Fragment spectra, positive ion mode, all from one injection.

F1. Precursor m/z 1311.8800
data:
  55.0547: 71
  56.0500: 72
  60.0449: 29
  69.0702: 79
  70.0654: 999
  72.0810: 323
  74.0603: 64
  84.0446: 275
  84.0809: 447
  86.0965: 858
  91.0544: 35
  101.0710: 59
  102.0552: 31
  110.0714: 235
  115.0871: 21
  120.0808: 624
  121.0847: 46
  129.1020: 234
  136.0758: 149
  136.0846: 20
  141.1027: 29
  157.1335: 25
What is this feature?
Fragments with one fitting formula: 136.0758 C8H10NO+, 129.1020 C6H13N2O+, 120.0808 C8H10N+, 110.0714 C5H8N3+, 101.0710 C4H9N2O+, 86.0965 C5H12N+, 84.0809 C5H10N+, 84.0446 C4H6NO+, 74.0603 C3H8NO+, 72.0810 C4H10N+, 70.0654 C4H8N+, 69.0702 C5H9+, 56.0500 C3H6N+, 55.0547 C4H7+. Often a marker: 120.0808 (phenylalanine immonium), 110.0714 (histidine immonium), 86.0965 (leucine or isoleucine immonium); isomers are possible. No formula scored well. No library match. Eluted at 275 s.

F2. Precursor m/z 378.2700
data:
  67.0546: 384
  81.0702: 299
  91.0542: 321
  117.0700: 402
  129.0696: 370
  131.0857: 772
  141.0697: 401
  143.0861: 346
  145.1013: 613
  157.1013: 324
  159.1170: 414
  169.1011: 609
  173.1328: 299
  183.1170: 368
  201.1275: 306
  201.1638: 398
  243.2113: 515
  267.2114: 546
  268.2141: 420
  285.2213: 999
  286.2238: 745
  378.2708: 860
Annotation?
Ion formula probably C23H37O4+. What was isolated is the M+1 isotope of that ion. Estimated probability 0.75. Eluted at 349 s.

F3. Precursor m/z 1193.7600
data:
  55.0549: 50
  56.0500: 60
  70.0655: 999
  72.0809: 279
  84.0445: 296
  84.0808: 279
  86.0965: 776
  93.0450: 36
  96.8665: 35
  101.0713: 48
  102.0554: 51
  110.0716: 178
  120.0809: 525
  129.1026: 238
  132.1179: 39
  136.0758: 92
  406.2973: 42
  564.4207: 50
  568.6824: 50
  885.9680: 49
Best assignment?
Fragments with one fitting formula: 136.0758 C8H10NO+, 129.1026 C6H13N2O+, 120.0809 C8H10N+, 110.0716 C5H8N3+, 102.0554 C4H8NO2+, 86.0965 C5H12N+, 84.0808 C5H10N+, 84.0445 C4H6NO+, 72.0809 C4H10N+, 70.0655 C4H8N+, 56.0500 C3H6N+. Often a marker: 120.0809 (phenylalanine immonium), 110.0716 (histidine immonium), 86.0965 (leucine or isoleucine immonium); isomers are possible. No formula scored well. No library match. Eluted at 287 s.

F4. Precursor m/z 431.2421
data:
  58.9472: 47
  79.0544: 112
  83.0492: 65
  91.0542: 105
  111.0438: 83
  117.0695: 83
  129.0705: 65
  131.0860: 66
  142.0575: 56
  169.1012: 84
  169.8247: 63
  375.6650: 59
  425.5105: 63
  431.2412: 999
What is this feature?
Ion formula probably C25H35O6+. Estimated probability 0.66. Eluted at 306 s.
Peak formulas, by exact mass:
- 79.0544: C6H7+
- 83.0492: C5H7O+
- 91.0542: C7H7+
- 111.0438: C6H7O2+
- 117.0695: C9H9+
- 129.0705: C10H9+
- 131.0860: C10H11+
- 169.1012: C13H13+
- 431.2412: C25H35O6+ (precursor)

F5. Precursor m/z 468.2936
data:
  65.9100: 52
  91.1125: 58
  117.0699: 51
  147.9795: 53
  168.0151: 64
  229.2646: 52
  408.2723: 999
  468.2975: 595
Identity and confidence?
Mass differences fit C2H4O2 to 408.2723. Fragments with one fitting formula: 117.0699 C9H9+. No formula scored well. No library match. Eluted at 235 s.

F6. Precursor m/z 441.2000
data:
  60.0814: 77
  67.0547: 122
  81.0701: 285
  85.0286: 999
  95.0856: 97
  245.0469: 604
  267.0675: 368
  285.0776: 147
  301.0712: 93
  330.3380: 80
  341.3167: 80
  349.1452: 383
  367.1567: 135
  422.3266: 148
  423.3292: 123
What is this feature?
Fragments with one fitting formula: 95.0856 C7H11+, 85.0286 C4H5O2+, 81.0701 C6H9+, 67.0547 C5H7+, 60.0814 C3H10N+. Often a marker: 85.0286 (the acylcarnitine marker); isomers are possible. No formula scored well. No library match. Eluted at 315 s.

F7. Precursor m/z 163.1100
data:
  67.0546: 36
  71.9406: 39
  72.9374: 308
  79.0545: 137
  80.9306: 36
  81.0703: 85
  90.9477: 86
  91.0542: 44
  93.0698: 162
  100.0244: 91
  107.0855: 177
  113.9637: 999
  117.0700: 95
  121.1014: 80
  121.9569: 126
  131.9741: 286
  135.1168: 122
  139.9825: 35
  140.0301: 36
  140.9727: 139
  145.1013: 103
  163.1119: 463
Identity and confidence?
Ion formula probably C11H15O+. Much of the strong signal is not assigned to this ion. Eluted at 359 s.

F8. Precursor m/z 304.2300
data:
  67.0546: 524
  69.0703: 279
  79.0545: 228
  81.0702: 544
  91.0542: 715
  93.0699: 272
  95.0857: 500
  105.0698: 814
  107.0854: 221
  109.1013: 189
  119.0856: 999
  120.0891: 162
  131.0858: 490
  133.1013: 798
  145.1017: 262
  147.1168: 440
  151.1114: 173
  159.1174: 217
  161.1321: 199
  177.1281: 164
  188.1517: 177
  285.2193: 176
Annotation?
Fragments with one fitting formula: 95.0857 C7H11+, 93.0699 C7H9+, 91.0542 C7H7+, 81.0702 C6H9+, 79.0545 C6H7+, 69.0703 C5H9+, 67.0546 C5H7+. Often a marker: 91.0542 (benzyl or tropylium); isomers are possible. Ranked ion formulas (unconfirmed): C16H34NO2S+, score 0.40. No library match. Eluted at 360 s.

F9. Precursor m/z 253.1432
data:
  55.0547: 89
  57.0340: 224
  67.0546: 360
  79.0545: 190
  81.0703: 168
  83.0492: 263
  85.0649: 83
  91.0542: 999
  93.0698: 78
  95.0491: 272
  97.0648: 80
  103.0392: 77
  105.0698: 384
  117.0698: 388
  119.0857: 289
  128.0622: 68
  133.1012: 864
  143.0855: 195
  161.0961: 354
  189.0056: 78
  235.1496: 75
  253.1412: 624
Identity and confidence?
Ranked ion formulas (unconfirmed): C14H21O4+, score 0.84. Under C14H21O4+: fragments: 161.0961 C11H13O+, 143.0855 C11H11+, 133.1012 C10H13+, 119.0857 C9H11+, 117.0698 C9H9+, 105.0698 C8H9+, 103.0392 C4H7O3+, 97.0648 C6H9O+, 95.0491 C6H7O+, 93.0698 C7H9+, 91.0542 C7H7+, 85.0649 C5H9O+, 83.0492 C5H7O+, 81.0703 C6H9+, 79.0545 C6H7+, 67.0546 C5H7+, 57.0340 C3H5O+, 55.0547 C4H7+. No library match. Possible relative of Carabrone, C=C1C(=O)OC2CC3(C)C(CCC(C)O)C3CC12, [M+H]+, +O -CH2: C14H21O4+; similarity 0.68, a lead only. Eluted at 334 s.

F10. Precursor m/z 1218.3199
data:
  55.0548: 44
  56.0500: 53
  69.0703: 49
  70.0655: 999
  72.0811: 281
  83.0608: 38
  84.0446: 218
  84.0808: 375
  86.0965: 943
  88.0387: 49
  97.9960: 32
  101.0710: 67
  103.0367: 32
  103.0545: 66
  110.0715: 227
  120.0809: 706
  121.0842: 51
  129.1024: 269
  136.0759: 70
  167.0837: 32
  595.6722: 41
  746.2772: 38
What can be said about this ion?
Fragments with one fitting formula: 136.0759 C8H10NO+, 129.1024 C6H13N2O+, 120.0809 C8H10N+, 110.0715 C5H8N3+, 103.0545 C8H7+, 101.0710 C4H9N2O+, 86.0965 C5H12N+, 84.0808 C5H10N+, 84.0446 C4H6NO+, 72.0811 C4H10N+, 70.0655 C4H8N+, 56.0500 C3H6N+. Often a marker: 120.0809 (phenylalanine immonium), 110.0715 (histidine immonium), 86.0965 (leucine or isoleucine immonium); isomers are possible. No formula scored well. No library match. Eluted at 281 s.

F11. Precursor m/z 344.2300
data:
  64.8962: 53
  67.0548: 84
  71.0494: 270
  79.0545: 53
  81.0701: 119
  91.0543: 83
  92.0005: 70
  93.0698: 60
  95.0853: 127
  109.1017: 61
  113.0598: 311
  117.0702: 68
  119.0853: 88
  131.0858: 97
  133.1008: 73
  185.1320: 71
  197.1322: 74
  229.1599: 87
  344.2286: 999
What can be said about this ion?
Ion formula probably C22H31O3+. What was isolated is the M+1 isotope of that ion. Estimated probability 0.67. Eluted at 407 s.

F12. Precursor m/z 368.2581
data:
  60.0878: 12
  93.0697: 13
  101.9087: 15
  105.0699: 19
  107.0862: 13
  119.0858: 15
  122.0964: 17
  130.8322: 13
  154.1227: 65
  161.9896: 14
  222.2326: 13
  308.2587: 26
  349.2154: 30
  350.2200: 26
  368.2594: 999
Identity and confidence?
Composition C24H34NO2+; not identified further. Eluted at 393 s.

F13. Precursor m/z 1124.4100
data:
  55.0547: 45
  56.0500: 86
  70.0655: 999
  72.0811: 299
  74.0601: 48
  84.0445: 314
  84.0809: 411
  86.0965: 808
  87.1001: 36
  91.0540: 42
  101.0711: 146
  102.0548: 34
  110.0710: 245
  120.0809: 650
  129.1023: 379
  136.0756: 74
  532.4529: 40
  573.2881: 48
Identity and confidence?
Fragments with one fitting formula: 136.0756 C8H10NO+, 129.1023 C6H13N2O+, 120.0809 C8H10N+, 110.0710 C5H8N3+, 101.0711 C4H9N2O+, 86.0965 C5H12N+, 84.0809 C5H10N+, 84.0445 C4H6NO+, 72.0811 C4H10N+, 70.0655 C4H8N+, 56.0500 C3H6N+. Often a marker: 120.0809 (phenylalanine immonium), 110.0710 (histidine immonium), 86.0965 (leucine or isoleucine immonium); isomers are possible. No formula scored well. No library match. Eluted at 283 s.

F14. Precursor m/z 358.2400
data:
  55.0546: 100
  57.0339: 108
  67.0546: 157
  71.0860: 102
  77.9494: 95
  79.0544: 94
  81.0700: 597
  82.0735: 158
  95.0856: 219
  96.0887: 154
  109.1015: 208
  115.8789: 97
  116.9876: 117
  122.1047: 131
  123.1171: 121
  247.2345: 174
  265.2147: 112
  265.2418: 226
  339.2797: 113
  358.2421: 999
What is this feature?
Fragments with one fitting formula: 123.1171 C9H15+, 109.1015 C8H13+, 95.0856 C7H11+, 81.0700 C6H9+, 79.0544 C6H7+, 71.0860 C5H11+, 67.0546 C5H7+, 57.0339 C3H5O+, 55.0546 C4H7+. No formula scored well. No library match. Eluted at 445 s.

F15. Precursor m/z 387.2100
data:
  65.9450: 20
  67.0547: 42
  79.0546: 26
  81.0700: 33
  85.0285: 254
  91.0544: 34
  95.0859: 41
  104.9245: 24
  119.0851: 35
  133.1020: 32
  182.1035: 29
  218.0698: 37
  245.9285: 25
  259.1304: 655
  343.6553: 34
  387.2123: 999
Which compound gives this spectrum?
Fragments with one fitting formula: 119.0851 C9H11+, 95.0859 C7H11+, 91.0544 C7H7+, 85.0285 C4H5O2+, 81.0700 C6H9+, 67.0547 C5H7+. No formula scored well. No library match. Eluted at 375 s.

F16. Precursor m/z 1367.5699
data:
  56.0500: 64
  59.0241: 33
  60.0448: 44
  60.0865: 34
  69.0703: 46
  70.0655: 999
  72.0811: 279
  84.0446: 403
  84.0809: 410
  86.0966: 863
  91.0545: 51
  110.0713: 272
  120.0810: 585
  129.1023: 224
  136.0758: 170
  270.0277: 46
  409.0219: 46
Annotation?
Fragments with one fitting formula: 136.0758 C8H10NO+, 129.1023 C6H13N2O+, 120.0810 C8H10N+, 110.0713 C5H8N3+, 91.0545 C7H7+, 86.0966 C5H12N+, 84.0809 C5H10N+, 84.0446 C4H6NO+, 72.0811 C4H10N+, 70.0655 C4H8N+, 56.0500 C3H6N+. Often a marker: 136.0758 (tyrosine immonium), 120.0810 (phenylalanine immonium), 110.0713 (histidine immonium); isomers are possible. No formula scored well. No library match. Eluted at 284 s.

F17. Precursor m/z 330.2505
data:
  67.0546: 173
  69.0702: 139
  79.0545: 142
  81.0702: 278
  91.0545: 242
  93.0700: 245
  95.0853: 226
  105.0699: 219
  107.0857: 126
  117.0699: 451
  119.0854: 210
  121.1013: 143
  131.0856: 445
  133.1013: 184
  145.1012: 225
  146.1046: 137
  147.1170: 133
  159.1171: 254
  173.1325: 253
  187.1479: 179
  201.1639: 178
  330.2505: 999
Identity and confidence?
Composition C22H33O2+; not identified further. What was isolated is the M+1 isotope of that ion. Estimated probability 0.94. Eluted at 388 s.

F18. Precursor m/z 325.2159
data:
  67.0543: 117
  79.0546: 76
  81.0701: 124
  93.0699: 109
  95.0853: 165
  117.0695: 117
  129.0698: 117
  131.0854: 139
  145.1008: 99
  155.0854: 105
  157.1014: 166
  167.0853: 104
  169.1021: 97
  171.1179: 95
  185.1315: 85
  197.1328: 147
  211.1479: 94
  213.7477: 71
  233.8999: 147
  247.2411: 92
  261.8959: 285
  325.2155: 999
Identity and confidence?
Composition C22H29O2+; not identified further. Estimated probability 1.00. Eluted at 402 s.
Peak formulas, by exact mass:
- 67.0543: C5H7+
- 79.0546: C6H7+
- 81.0701: C6H9+
- 93.0699: C7H9+
- 95.0853: C7H11+
- 117.0695: C9H9+
- 129.0698: C10H9+
- 131.0854: C10H11+
- 145.1008: C11H13+
- 155.0854: C12H11+
- 157.1014: C12H13+
- 167.0853: C13H11+
- 169.1021: C13H13+
- 197.1328: C15H17+
- 211.1479: C16H19+
- 325.2155: C22H29O2+ (precursor)

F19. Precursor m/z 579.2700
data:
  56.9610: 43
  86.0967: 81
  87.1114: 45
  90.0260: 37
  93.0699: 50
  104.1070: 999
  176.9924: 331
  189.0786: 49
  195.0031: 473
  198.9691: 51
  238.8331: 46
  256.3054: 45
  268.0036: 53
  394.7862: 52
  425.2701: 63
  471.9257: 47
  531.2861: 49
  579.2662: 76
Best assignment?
Composition C28H45NaO9P+; not identified further. This scan alone may not settle the call. Much of the strong signal is not assigned to this ion. Eluted at 375 s.

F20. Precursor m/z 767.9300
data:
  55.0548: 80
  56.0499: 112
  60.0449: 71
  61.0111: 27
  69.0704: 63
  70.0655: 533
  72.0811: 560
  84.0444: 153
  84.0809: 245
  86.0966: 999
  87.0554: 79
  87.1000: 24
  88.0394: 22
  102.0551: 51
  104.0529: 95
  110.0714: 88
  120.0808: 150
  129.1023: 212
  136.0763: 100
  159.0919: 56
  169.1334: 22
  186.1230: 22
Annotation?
Fragments with one fitting formula: 159.0919 C10H11N2+, 136.0763 C8H10NO+, 129.1023 C6H13N2O+, 120.0808 C8H10N+, 110.0714 C5H8N3+, 102.0551 C4H8NO2+, 87.0554 C3H7N2O+, 86.0966 C5H12N+, 84.0809 C5H10N+, 84.0444 C4H6NO+, 72.0811 C4H10N+, 70.0655 C4H8N+, 69.0704 C5H9+, 60.0449 C2H6NO+, 56.0499 C3H6N+, 55.0548 C4H7+. Often a marker: 86.0966 (leucine or isoleucine immonium), 84.0809 (lysine or pipecolate immonium), 84.0444 (glutamate or glutamine fragment); isomers are possible. No formula scored well. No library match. Eluted at 325 s.

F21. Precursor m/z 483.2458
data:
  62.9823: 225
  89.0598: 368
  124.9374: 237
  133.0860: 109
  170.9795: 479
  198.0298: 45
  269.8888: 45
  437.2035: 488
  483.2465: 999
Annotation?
Mass differences fit C2H6O to 437.2035. Fragments with one fitting formula: 133.0860 C6H13O3+, 89.0598 C4H9O2+. Often a marker: 133.0860 (polyethylene glycol unit), 89.0598 (polyethylene glycol unit); isomers are possible. No formula scored well. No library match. Eluted at 451 s.

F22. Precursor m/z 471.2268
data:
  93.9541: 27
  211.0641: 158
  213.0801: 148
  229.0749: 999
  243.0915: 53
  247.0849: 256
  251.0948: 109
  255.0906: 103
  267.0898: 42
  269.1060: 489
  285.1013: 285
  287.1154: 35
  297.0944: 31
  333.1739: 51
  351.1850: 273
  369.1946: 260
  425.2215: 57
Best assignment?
Ranked ion formulas (unconfirmed): C21H35N4O6S+, score 0.33. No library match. Eluted at 321 s.

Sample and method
Organism or sample type: Mus musculus
MS platform: Q Exactive
Preparation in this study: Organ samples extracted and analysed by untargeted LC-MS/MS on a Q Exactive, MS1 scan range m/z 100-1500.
Sample: material: lung; sex: female
Dataset: ABX 3D Mouse Plates 22-28
Accession: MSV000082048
